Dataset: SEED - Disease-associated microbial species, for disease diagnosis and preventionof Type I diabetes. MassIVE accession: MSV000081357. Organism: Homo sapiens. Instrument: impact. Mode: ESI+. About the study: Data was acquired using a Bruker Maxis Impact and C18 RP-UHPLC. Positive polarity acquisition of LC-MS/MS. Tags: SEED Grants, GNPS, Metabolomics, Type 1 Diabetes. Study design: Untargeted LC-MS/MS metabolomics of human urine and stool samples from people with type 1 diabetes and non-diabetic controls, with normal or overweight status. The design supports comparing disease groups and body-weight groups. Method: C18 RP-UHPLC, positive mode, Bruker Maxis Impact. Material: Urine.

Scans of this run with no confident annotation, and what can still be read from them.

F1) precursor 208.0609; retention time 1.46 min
- 197.0140 (0.030)
- 193.1327 (0.040)
- 192.9958 (0.026)
- 186.9681 (0.022)
- 184.9690 (0.122)
- 176.9818 (0.048)
- 174.9851 (0.353)
- 163.0592 (0.048)
- 162.0556 (1.000) = C9H8NO2+ (loss of CH2O2)
- 158.9686 (0.022)
- 156.9753 (0.122)
- 148.0396 (0.102) = C8H6NO2+ (loss of C2H4O2)
- 145.0494 (0.038)
- 144.0447 (0.224) = C9H6NO+ (loss of CH2O2 + H2O)
- 138.9634 (0.034)
- 134.0594 (0.139) = C8H8NO+ (loss of C2H2O3)
- 116.0497 (0.127) = C8H6N+ (loss of C2H4O4)
- 105.0338 (0.041) = C7H5O+ (loss of C3H5NO3)
- 84.9595 (0.024)
Interpretation: Ion C10H10NO4+, likely [M+H]+ of C10H9NO4; structure open. Likely class: Indoles and derivatives. A better scan would help confirm this. Confidence 0.93.
Structure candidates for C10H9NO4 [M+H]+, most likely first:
2-(7-hydroxy-2-oxo-1,3-dihydroindol-3-yl)acetic acid, O=C(O)CC1C(=O)Nc2c(O)cccc21: 0.12
2-(6-hydroxy-2-oxo-1,3-dihydroindol-3-yl)acetic acid, O=C(O)CC1C(=O)Nc2cc(O)ccc21: 0.04
2-(5-hydroxy-2-oxo-1,3-dihydroindol-3-yl)acetic acid, O=C(O)CC1C(=O)Nc2ccc(O)cc21 (in silico): 0.03
not listed: 0.81

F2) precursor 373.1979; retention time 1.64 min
- 356.8877 (0.046)
- 355.8831 (0.076)
- 354.8835 (0.134)
- 328.0098 (0.056)
- 277.0662 (0.046)
- 212.1487 (0.172)
- 211.1457 (1.000) = C11H19N2O2+ (loss of C6H10O5)
- 194.1382 (0.049)
- 193.1347 (0.531) = C11H17N2O+ (loss of C6H12O6)
- 150.0595 (0.045)
- 149.0593 (0.729) = C9H9O2+
- 105.0337 (0.133) = C7H5O+
Interpretation: Best ion formula, uncertain: C17H29N2O7+. Confidence 0.61.

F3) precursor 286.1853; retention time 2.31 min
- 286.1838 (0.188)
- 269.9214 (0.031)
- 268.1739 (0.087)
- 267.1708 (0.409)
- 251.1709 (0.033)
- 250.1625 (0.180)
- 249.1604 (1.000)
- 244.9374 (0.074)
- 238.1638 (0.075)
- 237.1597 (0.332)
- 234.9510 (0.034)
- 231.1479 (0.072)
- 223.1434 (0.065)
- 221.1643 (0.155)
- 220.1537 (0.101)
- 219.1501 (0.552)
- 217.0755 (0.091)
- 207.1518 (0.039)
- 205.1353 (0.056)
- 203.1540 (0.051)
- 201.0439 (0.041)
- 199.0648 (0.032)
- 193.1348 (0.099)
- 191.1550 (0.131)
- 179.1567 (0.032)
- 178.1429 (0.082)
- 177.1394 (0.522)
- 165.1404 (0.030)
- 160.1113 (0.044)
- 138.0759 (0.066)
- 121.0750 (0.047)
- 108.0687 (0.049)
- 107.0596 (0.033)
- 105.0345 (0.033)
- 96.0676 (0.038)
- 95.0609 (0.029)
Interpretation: No annotation.

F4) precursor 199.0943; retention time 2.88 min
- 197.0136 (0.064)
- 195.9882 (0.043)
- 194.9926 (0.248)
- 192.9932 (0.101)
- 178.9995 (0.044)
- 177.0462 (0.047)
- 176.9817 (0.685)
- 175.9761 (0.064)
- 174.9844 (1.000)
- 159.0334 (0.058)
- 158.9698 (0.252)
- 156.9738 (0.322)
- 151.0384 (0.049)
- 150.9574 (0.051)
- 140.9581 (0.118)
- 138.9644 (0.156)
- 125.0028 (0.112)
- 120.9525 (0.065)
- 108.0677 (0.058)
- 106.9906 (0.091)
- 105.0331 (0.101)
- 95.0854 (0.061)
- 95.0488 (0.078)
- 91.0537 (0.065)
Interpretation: Best ion formula, uncertain: C10H15O4+. A better scan would help confirm this. Much of the strong signal is not assigned to this ion.

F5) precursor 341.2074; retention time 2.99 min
- 341.2071 (0.271) = C17H29N2O5+ (precursor)
- 339.1816 (0.062)
- 324.2006 (0.053)
- 323.1971 (0.383) = C17H27N2O4+ (loss of H2O)
- 305.1884 (0.043) = C17H25N2O3+ (loss of 2 H2O)
- 295.1976 (0.036)
- 295.1658 (0.137) = C15H23N2O4+ (loss of C2H6O)
- 281.1875 (0.038)
- 278.1576 (0.034)
- 277.1543 (0.263) = C15H21N2O3+ (loss of C2H8O2)
- 265.0857 (0.038)
- 259.1445 (0.078) = C15H19N2O2+ (loss of C2H10O3)
- 254.1588 (0.116)
- 253.1552 (1.000) = C13H21N2O3+ (loss of C4H8O2)
- 251.1388 (0.224) = C13H19N2O3+ (loss of C4H10O2)
- 249.1599 (0.103) = C14H21N2O2+ (loss of C3H8O3)
- 249.0663 (0.044)
- 238.1633 (0.031)
- 237.1601 (0.222) = C13H21N2O2+ (loss of C4H8O3)
- 236.1461 (0.081)
- 235.1440 (0.670) = C13H19N2O2+ (loss of C4H10O3)
- 233.1269 (0.071)
- 231.1488 (0.061) = C14H19N2O+ (loss of C3H10O4)
- 231.0545 (0.041)
- 223.1427 (0.080) = C12H19N2O2+ (loss of C5H10O3)
- 219.1490 (0.136) = C13H19N2O+ (loss of C4H10O4)
- 213.0455 (0.036)
- 207.1494 (0.130) = C12H19N2O+ (loss of C5H10O4)
- 205.1341 (0.034)
- 193.1314 (0.043)
- 181.0493 (0.033)
- 179.1536 (0.053) = C11H19N2+ (loss of C6H10O5)
- 178.1433 (0.034)
- 177.1391 (0.109) = C11H17N2+ (loss of C6H12O5)
- 163.0760 (0.146) = C10H11O2+ (loss of C7H18N2O3)
- 105.0331 (0.135) = C7H5O+
Interpretation: Best ion formula, uncertain: C17H29N2O5+. Confidence 0.79.

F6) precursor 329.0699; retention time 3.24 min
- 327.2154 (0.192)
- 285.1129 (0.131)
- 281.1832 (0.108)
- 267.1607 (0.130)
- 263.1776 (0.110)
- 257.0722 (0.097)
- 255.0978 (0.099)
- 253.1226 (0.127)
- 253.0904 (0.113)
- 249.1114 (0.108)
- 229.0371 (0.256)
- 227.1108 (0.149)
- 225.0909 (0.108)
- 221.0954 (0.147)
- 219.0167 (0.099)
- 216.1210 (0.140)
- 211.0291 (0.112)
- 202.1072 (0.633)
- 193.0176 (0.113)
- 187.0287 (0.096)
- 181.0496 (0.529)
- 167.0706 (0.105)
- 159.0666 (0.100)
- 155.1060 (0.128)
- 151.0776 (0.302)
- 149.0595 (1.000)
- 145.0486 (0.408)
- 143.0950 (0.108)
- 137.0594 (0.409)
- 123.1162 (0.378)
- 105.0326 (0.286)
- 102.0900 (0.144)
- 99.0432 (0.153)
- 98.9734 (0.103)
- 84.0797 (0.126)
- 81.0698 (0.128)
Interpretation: Losses from the precursor: SO3 to 249.1114. Small ions: 84.0797 C5H10N+.

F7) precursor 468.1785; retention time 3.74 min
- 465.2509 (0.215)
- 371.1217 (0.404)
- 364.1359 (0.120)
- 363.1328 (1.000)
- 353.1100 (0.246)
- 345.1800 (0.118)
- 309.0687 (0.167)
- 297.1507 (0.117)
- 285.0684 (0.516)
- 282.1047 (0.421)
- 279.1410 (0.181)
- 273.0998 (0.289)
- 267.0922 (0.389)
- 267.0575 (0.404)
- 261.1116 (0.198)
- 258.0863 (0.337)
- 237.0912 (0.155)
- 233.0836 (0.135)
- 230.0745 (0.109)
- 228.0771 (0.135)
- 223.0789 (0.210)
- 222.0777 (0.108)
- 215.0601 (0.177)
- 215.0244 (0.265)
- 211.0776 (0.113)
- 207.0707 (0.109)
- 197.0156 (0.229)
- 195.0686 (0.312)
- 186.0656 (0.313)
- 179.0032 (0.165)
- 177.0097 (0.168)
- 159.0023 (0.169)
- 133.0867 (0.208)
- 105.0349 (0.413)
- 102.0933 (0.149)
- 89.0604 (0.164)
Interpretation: Small ions: 102.0933 C5H12NO+, 89.0604 C4H9O2+. Possible markers: 89.0604 (polyethylene glycol unit).

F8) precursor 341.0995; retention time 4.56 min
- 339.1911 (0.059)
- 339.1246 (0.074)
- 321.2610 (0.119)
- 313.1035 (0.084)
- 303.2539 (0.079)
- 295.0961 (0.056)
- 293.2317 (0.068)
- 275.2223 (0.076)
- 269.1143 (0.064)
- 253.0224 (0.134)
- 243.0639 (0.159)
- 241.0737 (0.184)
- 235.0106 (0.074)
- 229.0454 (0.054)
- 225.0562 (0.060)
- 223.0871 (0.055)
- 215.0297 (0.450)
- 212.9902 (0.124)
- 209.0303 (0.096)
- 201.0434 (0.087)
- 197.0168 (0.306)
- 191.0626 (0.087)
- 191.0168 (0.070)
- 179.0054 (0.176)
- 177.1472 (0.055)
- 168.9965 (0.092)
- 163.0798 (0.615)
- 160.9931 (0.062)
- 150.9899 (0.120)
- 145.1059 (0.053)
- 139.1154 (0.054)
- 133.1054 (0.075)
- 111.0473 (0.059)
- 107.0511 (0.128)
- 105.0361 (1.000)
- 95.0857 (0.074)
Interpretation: Tentative formulas, best first: C15H21N2O3S2+ 0.48.
